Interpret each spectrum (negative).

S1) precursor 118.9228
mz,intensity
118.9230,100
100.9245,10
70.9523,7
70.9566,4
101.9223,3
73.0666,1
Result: Reads as inorganic or metal-containing ion. This scan alone may not settle the call. Estimated probability 0.78. The spectrum may be mixed. Retention time: 19.5 min. Collision energy 21.5.

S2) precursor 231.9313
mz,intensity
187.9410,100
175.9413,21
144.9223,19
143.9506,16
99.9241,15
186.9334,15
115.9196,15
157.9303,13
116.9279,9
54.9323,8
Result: Reads as inorganic or metal-containing ion. Estimated probability 0.80. Retention time: 19.5 min. Collision energy 21.5.

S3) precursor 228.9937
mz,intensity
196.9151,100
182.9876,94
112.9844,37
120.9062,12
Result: Tentative composition C4H3F6O4-. Another ion of the same compound would help confirm this. The spectrum may be mixed. Retention time: 19.5 min. Collision energy 21.5.

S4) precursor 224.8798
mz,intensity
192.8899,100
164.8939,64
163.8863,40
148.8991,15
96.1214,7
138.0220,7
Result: Reads as inorganic or metal-containing ion. Estimated probability 0.80. Retention time: 19.5 min. Collision energy 21.5.

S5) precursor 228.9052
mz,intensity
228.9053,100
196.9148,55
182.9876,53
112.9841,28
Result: Reads as inorganic or metal-containing ion. Estimated probability 0.80. The spectrum may be mixed. Retention time: 19.5 min. Collision energy 21.5.

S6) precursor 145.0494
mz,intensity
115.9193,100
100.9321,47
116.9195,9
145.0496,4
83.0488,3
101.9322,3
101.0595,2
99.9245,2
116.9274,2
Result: Reads as inorganic or metal-containing ion. Estimated probability 0.80. The spectrum may be mixed. Retention time: 19.5 min. Collision energy 21.5.

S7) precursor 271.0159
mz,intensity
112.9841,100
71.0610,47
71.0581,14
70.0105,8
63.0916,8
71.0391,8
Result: Reads as inorganic or metal-containing ion. This scan alone may not settle the call. Estimated probability 0.78. Retention time: 19.5 min. Collision energy 21.5.

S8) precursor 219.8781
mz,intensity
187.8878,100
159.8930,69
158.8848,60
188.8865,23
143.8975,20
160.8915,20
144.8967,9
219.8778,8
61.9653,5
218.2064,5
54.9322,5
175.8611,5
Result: Reads as inorganic or metal-containing ion. Estimated probability 0.80. Retention time: 19.5 min. Collision energy 21.5.

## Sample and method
Organism or sample type: Solanum lycopersicum
Acquired on: Thermo Q Exactive Plus Orbitrap
This injection: extract: isopropanol/chloroform/methanol lipid extraction; method: C30 reversed phase, negative mode; material: roots; treatment: hypoxia (48 h waterlogging); strain: Moneymaker; chromatography: Reversed phase; Thermo Accucore C30 (150 x 2.1mm,2.6um)
Dataset: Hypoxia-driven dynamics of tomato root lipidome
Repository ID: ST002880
